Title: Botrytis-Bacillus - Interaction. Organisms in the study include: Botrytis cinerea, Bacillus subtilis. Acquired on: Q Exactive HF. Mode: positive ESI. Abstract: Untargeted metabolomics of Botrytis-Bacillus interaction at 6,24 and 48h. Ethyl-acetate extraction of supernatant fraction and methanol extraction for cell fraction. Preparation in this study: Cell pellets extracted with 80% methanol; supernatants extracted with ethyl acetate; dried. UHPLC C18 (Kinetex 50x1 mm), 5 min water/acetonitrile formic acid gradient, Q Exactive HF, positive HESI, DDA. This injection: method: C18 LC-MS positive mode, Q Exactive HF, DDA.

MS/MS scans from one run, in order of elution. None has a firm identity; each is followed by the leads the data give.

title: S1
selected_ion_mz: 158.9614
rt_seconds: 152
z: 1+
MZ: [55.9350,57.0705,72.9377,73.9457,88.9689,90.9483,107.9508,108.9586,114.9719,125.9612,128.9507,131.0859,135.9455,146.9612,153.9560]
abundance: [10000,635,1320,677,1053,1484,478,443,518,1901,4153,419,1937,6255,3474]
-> Reads as inorganic or metal-containing ion.

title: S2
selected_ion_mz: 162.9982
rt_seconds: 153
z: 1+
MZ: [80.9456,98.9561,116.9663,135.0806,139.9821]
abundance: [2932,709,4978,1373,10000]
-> Reads as inorganic or metal-containing ion.

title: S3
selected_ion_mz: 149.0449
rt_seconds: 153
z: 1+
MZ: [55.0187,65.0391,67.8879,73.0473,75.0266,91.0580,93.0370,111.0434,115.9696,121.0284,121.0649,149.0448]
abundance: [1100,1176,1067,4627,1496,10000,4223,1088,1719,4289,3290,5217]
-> Unassigned.

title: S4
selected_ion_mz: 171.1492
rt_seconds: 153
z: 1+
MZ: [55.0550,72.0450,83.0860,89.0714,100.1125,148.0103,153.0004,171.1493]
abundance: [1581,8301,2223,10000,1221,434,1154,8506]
ann: ["C4H7+ (C5H12N2O lost)","C3H6NO+ (C6H13N lost)","C6H11+ (C3H8N2O lost)","C3H9N2O+ (C6H10 lost)","C6H14N+ (C3H5NO lost)",null,null,"C9H19N2O+ (precursor)"]
-> Likely formula C9H18N2O ([M+H]+, ion C9H19N2O+).
Chance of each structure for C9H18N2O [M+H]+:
3-Cyclohexyl-1,1-dimethylurea, CN(C)C(=O)NC1CCCCC1: 0.28
none of these: 0.72

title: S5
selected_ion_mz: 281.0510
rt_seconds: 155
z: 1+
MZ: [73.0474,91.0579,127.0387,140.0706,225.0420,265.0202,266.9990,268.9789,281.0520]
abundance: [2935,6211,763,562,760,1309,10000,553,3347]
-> Reads as siloxane background ion.

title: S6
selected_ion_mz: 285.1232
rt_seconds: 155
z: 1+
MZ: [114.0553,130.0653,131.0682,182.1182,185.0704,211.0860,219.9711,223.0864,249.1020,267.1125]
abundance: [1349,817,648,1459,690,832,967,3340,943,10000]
ann: ["C5H8NO2+ (C11H9NO lost)","C9H8N+ (C7H9NO3 lost)",null,null,"C11H9N2O+ (C5H8O2 lost)",null,null,"C14H11N2O+ (C2H6O2 lost)","C16H13N2O+ (2 H2O lost)","C16H15N2O2+ (H2O lost)"]
-> Likely formula C16H16N2O3 ([M+H]+, ion C16H17N2O3+).

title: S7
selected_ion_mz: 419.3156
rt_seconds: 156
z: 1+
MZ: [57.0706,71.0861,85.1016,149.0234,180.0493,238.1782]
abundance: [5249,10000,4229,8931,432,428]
ann: ["C4H9+","C5H11+","C6H13+","C8H5O3+",null,null]
-> Likely formula C26H42O4 ([M+H]+, ion C26H43O4+). Class: Benzene and substituted derivatives.
Chance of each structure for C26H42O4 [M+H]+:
Diisononyl phthalate, CC(C)CCCCCCOC(=O)c1ccccc1C(=O)OCCCCCCC(C)C: 0.30
Bis(3,5,5-trimethylhexyl) phthalate, CC(CCOC(=O)c1ccccc1C(=O)OCCC(C)CC(C)(C)C)CC(C)(C)C: 0.05
bis(2,4-dimethylheptyl) benzene-1,2-dicarboxylate, CCCC(C)CC(C)COC(=O)c1ccccc1C(=O)OCC(C)CC(C)CCC: 0.03
none of these: 0.62

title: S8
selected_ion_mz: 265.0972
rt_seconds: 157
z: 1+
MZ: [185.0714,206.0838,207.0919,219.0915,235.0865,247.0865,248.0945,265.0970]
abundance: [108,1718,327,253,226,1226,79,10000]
ann: ["C11H9N2O+ (C5H4O lost)","C14H10N2+•","C14H11N2+ (C2H2O2 lost)","C15H11N2+ (CH2O2 lost)","C15H11N2O+ (CH2O lost)","C16H11N2O+ (H2O lost)",null,"C16H13N2O2+ (precursor)"]
-> [M+H]+ of C16H12N2O2, probably Perlolyrine, OCc1ccc(-c2nccc3c2[nH]c2ccccc23)o1.
Chance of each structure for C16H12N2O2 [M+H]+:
Perlolyrine, OCc1ccc(-c2nccc3c2[nH]c2ccccc23)o1: 0.73
none of these: 0.27

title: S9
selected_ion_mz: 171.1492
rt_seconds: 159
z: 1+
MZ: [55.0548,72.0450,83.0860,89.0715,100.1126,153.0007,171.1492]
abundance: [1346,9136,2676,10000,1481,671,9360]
ann: ["C4H7+ (C5H12N2O lost)","C3H6NO+ (C6H13N lost)","C6H11+ (C3H8N2O lost)","C3H9N2O+ (C6H10 lost)","C6H14N+ (C3H5NO lost)",null,"C9H19N2O+ (precursor)"]
-> Likely formula C9H18N2O ([M+H]+, ion C9H19N2O+).
Chance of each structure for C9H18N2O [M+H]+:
3-Cyclohexyl-1,1-dimethylurea, CN(C)C(=O)NC1CCCCC1: 0.28
none of these: 0.72

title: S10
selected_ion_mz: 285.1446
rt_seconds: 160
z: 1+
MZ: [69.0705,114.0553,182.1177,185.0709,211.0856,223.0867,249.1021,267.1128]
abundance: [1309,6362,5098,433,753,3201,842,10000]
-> Small ions: 114.0553 C5H8NO2+, 69.0705 C5H9+.

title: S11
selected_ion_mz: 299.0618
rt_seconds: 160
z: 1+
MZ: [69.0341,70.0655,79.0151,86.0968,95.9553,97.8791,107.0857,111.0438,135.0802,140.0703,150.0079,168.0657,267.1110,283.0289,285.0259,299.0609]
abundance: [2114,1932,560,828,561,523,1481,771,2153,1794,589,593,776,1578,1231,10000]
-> Best ion formula, uncertain: C12H16N2O3PS+. A better scan would help confirm this.

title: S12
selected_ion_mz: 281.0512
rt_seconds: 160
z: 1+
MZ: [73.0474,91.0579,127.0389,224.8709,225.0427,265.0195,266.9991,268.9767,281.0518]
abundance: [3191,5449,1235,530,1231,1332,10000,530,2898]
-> Reads as siloxane background ion.

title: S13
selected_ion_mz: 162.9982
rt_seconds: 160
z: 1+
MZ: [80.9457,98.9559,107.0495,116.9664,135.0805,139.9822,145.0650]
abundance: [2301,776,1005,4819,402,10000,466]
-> Reads as inorganic or metal-containing ion.

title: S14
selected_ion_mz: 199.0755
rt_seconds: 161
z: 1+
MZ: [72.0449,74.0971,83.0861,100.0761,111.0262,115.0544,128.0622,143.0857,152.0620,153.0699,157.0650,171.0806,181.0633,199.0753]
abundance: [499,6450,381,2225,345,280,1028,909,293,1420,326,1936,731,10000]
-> Best ion formula, uncertain: C13H11O2+.

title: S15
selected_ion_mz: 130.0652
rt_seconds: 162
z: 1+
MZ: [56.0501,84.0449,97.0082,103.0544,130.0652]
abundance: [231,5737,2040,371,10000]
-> Best ion formula, uncertain: C9H8N+.
